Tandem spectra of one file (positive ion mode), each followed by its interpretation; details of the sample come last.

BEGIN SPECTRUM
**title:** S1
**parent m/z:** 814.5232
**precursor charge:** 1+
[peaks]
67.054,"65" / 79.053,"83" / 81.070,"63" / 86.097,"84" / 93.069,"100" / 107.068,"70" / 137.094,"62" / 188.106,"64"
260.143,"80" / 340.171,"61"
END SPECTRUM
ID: Tentatively Tri(butoxyethyl)phosphate, CCCCOCCOP(=O)(OCCOCCCC)OCCOCCCC or a related isomer (C18H39O7P, [2M+NH4]+). Another ion of the same compound would help confirm this. Confidence 0.52. RT 16.2 min.
Fragment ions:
  m/z 67.054 C5H7+
  m/z 81.070 C6H9+
  m/z 86.097 C5H12N+
  m/z 93.069 C7H9+
  m/z 188.106 C12H14NO+
  m/z 260.143 C19H18N+

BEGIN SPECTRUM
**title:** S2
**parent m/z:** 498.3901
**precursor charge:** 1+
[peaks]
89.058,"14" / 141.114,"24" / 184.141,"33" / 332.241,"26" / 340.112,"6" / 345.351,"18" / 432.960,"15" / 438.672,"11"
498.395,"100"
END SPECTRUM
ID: Ion formula probably C30H53NNaO3+. Another ion of the same compound would help confirm this. RT 16.2 min.

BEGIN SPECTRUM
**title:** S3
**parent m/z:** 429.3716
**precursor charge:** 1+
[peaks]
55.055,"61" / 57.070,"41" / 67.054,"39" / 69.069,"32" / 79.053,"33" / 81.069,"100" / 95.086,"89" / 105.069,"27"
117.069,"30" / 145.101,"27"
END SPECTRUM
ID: C29H49O2+; most likely C29H48O2 as [M+H]+. No structure assigned. Likely class: Steroids and steroid derivatives. Confidence 0.79. RT 16.2 min.
Fragment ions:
  m/z 55.055 C4H7+
  m/z 57.070 C4H9+
  m/z 67.054 C5H7+
  m/z 69.069 C5H9+
  m/z 79.053 C6H7+
  m/z 81.069 C6H9+
  m/z 95.086 C7H11+
  m/z 105.069 C8H9+
  m/z 117.069 C9H9+
  m/z 145.101 C11H13+
Candidates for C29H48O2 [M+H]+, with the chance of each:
  CCC(CCC(C)C1CCC2C3C(=O)C=C4CC(O)CCC4(C)C3CCC12C)C(C)C, p=0.23
  CCC(CCC(C)C1CCC2C3C(C=O)=C4CC(O)CCC4(C)C3CCC12C)C(C)C, p=0.08
  something else, p=0.69

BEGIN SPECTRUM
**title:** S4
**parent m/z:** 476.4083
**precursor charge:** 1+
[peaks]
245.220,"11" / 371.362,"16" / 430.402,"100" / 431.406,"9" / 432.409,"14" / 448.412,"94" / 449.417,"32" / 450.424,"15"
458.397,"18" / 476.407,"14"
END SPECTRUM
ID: Ion formula probably C30H54NO3+. A better scan would help confirm this. Confidence 0.77. RT 16.2 min.
Fragment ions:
  m/z 430.402 C29H52NO+
  m/z 448.412 C29H54NO2+
  m/z 458.397 C30H52NO2+
  m/z 476.407 precursor

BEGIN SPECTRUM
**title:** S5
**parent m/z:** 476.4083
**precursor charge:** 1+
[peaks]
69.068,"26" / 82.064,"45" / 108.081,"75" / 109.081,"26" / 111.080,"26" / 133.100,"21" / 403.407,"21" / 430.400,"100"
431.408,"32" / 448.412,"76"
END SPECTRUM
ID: Ion formula probably C30H54NO3+. A better scan would help confirm this. RT 16.2 min.

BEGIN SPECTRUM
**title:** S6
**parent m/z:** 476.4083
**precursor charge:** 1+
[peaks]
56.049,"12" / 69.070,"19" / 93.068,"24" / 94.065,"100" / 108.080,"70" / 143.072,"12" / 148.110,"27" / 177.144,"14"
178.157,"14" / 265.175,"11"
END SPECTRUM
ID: Ion formula probably C30H54NO3+. A better scan would help confirm this. Confidence 0.77. RT 16.2 min.
Fragment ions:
  m/z 56.049 C3H6N+
  m/z 69.070 C5H9+
  m/z 94.065 C6H8N+
  m/z 108.080 C7H10N+
  m/z 143.072 C10H9N+•

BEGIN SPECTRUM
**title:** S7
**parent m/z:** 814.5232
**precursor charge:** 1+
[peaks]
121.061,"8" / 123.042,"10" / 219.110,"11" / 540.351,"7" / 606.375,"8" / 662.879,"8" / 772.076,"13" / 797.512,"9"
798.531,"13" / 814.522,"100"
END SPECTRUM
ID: Ion formula probably C36H82NO14P2+. Another ion of the same compound would help confirm this. RT 16.2 min.

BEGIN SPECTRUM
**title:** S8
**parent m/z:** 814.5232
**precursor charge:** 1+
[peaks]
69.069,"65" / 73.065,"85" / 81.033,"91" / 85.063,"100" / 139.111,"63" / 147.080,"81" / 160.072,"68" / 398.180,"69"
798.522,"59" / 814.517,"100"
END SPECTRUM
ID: Ion formula probably C36H82NO14P2+. Another ion of the same compound would help confirm this. Confidence 0.51. RT 16.2 min.
Fragment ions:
  m/z 69.069 C5H9+
  m/z 73.065 C4H9O+
  m/z 81.033 C5H5O+
  m/z 139.111 C9H15O+
  m/z 147.080 C10H11O+
  m/z 814.517 precursor

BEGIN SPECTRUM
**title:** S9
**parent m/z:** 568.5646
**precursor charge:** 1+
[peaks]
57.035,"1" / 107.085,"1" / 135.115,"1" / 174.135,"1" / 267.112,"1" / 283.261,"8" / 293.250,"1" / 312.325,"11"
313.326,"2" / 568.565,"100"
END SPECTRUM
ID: The ion is C36H74NO3+. A better scan would help confirm this. RT 16.2 min.

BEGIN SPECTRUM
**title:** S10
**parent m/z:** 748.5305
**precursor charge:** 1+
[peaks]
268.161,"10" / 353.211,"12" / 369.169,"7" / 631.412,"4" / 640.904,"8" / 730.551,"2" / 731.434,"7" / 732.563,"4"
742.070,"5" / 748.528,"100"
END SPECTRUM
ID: Ion formula probably C41H75NNaO9+. Another ion of the same compound would help confirm this. RT 16.2 min.

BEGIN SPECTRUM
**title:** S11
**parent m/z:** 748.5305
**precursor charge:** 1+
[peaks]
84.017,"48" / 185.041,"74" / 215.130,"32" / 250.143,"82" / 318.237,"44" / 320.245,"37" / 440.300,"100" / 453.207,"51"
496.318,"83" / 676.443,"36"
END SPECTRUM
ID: Ion formula probably C41H75NNaO9+. Another ion of the same compound would help confirm this. Confidence 0.53. RT 16.2 min.
Fragment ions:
  m/z 185.041 C6H10NaO5+
  m/z 215.130 C14H17NO+•
  m/z 250.143 C14H20NO3+
  m/z 320.245 C16H34NO5+
  m/z 453.207 C21H34NaO9+

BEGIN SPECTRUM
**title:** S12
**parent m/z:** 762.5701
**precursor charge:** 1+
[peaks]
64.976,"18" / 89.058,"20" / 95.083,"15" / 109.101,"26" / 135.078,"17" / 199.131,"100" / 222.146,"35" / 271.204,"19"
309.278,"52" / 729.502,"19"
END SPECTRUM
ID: Small ions: 109.101 C8H13+. No formula scored well. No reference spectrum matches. RT 16.2 min.

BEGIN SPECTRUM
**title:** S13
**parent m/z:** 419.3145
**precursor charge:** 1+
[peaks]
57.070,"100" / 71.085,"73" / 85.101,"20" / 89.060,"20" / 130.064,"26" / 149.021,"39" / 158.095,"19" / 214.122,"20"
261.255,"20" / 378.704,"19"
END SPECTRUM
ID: C26H43O4+; most likely C26H42O4 as [M+H]+. No structure assigned. Likely class: Benzene and substituted derivatives. Confidence 0.85. RT 16.2 min.
Fragment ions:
  m/z 57.070 C4H9+
  m/z 71.085 C5H11+
  m/z 85.101 C6H13+
Candidates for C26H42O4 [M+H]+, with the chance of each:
  Diisononyl phthalate, CC(C)CCCCCCOC(=O)c1ccccc1C(=O)OCCCCCCC(C)C, p=0.24
  Bis(3,5,5-trimethylhexyl) phthalate, CC(CCOC(=O)c1ccccc1C(=O)OCCC(C)CC(C)(C)C)CC(C)(C)C, p=0.10
  bis(4,5-dimethylheptyl) benzene-1,2-dicarboxylate, CCC(C)C(C)CCCOC(=O)c1ccccc1C(=O)OCCCC(C)C(C)CC, p=0.07
  CCCC(C)(C)CCCOC(=O)c1ccccc1C(=O)OCCCC(C)CC(C)C, p=0.04
  bis(4,5,5-trimethylhexyl) benzene-1,2-dicarboxylate, CC(CCCOC(=O)c1ccccc1C(=O)OCCCC(C)C(C)(C)C)C(C)(C)C, p=0.04
  something else, p=0.51

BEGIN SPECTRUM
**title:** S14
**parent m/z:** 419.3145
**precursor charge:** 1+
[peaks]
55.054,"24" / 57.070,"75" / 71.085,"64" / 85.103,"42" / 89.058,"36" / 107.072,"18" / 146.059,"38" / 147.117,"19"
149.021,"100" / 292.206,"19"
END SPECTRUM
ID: C26H43O4+; most likely C26H42O4 as [M+H]+. No structure assigned. RT 16.2 min.

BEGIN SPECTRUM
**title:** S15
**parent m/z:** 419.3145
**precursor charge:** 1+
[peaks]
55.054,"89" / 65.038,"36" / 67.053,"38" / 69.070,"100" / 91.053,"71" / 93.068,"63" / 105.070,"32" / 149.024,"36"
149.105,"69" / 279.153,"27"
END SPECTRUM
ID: Ion formula probably C26H43O4+. Confidence 0.73. RT 16.2 min.
Fragment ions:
  m/z 55.054 C4H7+
  m/z 65.038 C5H5+
  m/z 69.070 C5H9+
  m/z 91.053 C7H7+
  m/z 105.070 C8H9+
  m/z 149.024 C8H5O3+
Candidates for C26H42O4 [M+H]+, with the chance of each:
  Aculeatins B, CCCCCCCCCCCCCC1CC(O)CC2(CCC3(C=CC(=O)C=C3)O2)O1, p=0.21
  CCCCCCCCCCCCCC1CC(O)CC2(COC3(C=CC(=O)C=C3)C2)O1, p=0.04
  something else, p=0.75

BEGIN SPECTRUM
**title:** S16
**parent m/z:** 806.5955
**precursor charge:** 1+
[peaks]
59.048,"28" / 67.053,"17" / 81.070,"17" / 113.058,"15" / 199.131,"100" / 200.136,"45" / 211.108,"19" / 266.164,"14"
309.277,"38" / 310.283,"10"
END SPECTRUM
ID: Small ions: 81.070 C6H9+. No formula scored well. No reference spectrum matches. RT 16.2 min.

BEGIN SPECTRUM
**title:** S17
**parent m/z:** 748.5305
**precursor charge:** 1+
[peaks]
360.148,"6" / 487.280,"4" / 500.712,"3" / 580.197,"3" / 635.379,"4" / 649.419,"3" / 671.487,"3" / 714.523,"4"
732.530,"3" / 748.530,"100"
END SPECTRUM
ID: Ion formula probably C41H75NNaO9+. Another ion of the same compound would help confirm this. RT 16.2 min.

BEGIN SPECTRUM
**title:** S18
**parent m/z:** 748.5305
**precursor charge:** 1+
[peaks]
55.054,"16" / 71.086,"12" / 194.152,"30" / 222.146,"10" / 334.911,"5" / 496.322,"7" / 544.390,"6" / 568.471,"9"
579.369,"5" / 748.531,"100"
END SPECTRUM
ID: A weak lead: HexCer 35:3;O3, C41H75NO9, [M+Na]+. Another ion of the same compound would help confirm this. Confidence 0.63. RT 16.2 min.
Fragment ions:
  m/z 55.054 C4H7+
  m/z 71.086 C5H11+
  m/z 194.152 C10H21NNaO+
  m/z 222.146 C11H21NNaO2+
  m/z 496.322 C25H47NNaO7+
  m/z 568.471 C35H63NNaO3+
  m/z 748.531 precursor

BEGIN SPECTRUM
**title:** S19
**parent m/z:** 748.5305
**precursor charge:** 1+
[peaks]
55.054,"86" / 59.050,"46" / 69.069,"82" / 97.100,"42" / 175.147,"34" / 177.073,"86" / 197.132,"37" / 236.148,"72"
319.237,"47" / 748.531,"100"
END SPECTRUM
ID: A weak lead: HexCer 35:3;O3, C41H75NO9, [M+Na]+. Another ion of the same compound would help confirm this. Confidence 0.64. RT 16.2 min.
Fragment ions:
  m/z 55.054 C4H7+
  m/z 69.069 C5H9+
  m/z 97.100 C7H13+
  m/z 175.147 C13H19+
  m/z 197.132 C15H17+
  m/z 236.148 C10H22NO5+
  m/z 748.531 precursor

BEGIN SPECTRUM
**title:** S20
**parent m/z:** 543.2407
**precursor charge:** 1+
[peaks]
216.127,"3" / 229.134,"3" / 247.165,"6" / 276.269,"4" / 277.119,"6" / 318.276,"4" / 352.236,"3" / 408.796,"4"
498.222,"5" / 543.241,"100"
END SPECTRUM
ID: Precursor loses CH3NO to 498.222. No formula scored well. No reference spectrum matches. RT 16.2 min.

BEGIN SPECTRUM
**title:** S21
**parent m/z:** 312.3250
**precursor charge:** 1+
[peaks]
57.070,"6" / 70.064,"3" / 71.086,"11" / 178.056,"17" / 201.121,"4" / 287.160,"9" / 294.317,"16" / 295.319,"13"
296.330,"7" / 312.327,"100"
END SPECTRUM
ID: Ion formula probably C20H42NO+. RT 16.2 min.

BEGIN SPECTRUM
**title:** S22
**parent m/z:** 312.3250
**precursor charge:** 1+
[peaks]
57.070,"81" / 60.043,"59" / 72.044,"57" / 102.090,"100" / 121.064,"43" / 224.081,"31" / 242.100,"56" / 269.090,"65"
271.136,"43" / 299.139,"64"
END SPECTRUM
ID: Ion formula probably C20H42NO+. A better scan would help confirm this. RT 16.2 min.

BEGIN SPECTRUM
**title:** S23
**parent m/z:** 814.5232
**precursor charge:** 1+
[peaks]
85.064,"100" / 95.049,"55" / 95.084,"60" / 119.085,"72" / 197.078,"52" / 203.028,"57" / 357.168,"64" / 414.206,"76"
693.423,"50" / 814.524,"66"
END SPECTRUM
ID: Tentatively Tri(butoxyethyl)phosphate, CCCCOCCOP(=O)(OCCOCCCC)OCCOCCCC (C18H39O7P, [2M+NH4]+). Another ion of the same compound would help confirm this. Confidence 0.52. RT 16.2 min.
Fragment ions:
  m/z 85.064 C5H9O+
  m/z 95.049 C6H7O+
  m/z 119.085 C9H11+
  m/z 814.524 precursor

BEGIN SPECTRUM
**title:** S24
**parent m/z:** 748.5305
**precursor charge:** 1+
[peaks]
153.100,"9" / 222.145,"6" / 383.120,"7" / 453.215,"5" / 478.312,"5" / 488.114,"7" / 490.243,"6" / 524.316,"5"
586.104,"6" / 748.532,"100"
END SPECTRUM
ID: Ion formula probably C41H75NNaO9+. Another ion of the same compound would help confirm this. RT 16.3 min.

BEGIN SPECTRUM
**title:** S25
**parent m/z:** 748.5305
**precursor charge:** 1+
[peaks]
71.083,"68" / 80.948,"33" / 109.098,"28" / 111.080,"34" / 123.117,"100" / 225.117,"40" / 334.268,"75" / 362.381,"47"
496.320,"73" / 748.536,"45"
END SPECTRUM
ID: Ion formula probably C41H75NNaO9+. Another ion of the same compound would help confirm this. RT 16.3 min.

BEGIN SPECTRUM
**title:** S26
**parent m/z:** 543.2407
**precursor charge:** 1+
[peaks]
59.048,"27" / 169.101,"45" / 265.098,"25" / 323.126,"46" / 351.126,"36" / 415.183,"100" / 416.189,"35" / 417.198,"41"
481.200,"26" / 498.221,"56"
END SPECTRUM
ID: Precursor loses CH3NO to 498.221. Small ions: 169.101 C13H13+, 59.048 C3H7O+. No formula scored well. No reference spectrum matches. RT 16.3 min.

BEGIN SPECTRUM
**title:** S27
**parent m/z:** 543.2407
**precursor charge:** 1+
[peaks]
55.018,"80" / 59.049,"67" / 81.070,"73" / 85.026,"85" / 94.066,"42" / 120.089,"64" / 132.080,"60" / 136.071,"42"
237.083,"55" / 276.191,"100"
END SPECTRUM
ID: Small ions: 94.066 C6H8N+, 81.070 C6H9+, 59.049 C3H7O+, 55.018 C3H3O+. No formula scored well. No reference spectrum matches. RT 16.3 min.

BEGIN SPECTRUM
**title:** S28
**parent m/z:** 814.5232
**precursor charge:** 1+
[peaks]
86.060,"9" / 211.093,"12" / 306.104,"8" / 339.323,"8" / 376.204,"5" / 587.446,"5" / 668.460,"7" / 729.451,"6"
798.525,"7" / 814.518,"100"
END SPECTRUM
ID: Ion formula probably C36H82NO14P2+. Another ion of the same compound would help confirm this. RT 16.3 min.

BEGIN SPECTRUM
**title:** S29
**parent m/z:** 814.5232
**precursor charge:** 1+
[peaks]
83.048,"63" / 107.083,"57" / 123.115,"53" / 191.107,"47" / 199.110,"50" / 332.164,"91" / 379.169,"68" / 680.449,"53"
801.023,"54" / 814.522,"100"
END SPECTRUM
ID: Ion formula probably C36H82NO14P2+. Another ion of the same compound would help confirm this. RT 16.3 min.

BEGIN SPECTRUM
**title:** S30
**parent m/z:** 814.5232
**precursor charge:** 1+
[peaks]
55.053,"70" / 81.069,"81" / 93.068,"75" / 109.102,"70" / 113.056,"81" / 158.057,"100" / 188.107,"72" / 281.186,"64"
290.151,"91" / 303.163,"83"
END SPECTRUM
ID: Tentatively Tri(butoxyethyl)phosphate, CCCCOCCOP(=O)(OCCOCCCC)OCCOCCCC or a related isomer (C18H39O7P, [2M+NH4]+). Another ion of the same compound would help confirm this. Confidence 0.55. RT 16.3 min.
Fragment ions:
  m/z 55.053 C4H7+
  m/z 81.069 C6H9+
  m/z 158.057 C3H13NO4P+
  m/z 188.107 C12H14NO+
  m/z 281.186 C13H30O4P+
  m/z 290.151 C13H25NO4P+

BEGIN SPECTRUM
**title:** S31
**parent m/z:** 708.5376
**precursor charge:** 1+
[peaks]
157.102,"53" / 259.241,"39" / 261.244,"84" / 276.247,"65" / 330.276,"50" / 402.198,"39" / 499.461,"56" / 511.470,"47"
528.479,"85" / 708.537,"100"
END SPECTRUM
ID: Ion formula probably C41H74NO8+. A better scan would help confirm this. Confidence 0.80. RT 16.3 min.
Fragment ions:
  m/z 157.102 C12H13+
  m/z 259.241 C19H31+
  m/z 261.244 C18H31N+•
  m/z 511.470 C32H63O4+
  m/z 528.479 C35H62NO2+
  m/z 708.537 precursor

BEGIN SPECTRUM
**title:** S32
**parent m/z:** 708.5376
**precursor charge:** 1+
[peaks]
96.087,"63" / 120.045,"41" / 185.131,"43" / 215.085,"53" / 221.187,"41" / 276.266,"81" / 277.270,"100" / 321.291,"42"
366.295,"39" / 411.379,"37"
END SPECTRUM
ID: Ion formula probably C41H74NO8+. A better scan would help confirm this. RT 16.3 min.

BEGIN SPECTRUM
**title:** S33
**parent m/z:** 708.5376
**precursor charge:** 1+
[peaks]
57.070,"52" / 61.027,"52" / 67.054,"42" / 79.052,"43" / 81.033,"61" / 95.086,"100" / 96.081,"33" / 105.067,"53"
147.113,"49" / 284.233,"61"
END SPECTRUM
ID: Ion formula probably C39H75NNaO8+. Confidence 0.54. RT 16.3 min.
Fragment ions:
  m/z 57.070 C4H9+
  m/z 61.027 C2H5O2+
  m/z 67.054 C5H7+
  m/z 81.033 C5H5O+
  m/z 95.086 C7H11+
  m/z 96.081 C6H10N+
  m/z 284.233 C18H31NNa+

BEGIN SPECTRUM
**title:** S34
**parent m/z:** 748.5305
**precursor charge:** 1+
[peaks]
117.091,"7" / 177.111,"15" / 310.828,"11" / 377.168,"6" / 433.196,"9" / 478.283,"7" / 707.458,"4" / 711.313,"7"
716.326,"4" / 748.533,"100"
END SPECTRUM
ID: The ion is C41H75NNaO9+. Another ion of the same compound would help confirm this. RT 16.3 min.

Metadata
Listed for the study as a whole: Tolypocladium inflatum, Tolypocladium geodes, Tolypocladium cylindrosporum, Tolypocladium tundrense
MS platform: 6545 Q-TOF LC/MS
Preparation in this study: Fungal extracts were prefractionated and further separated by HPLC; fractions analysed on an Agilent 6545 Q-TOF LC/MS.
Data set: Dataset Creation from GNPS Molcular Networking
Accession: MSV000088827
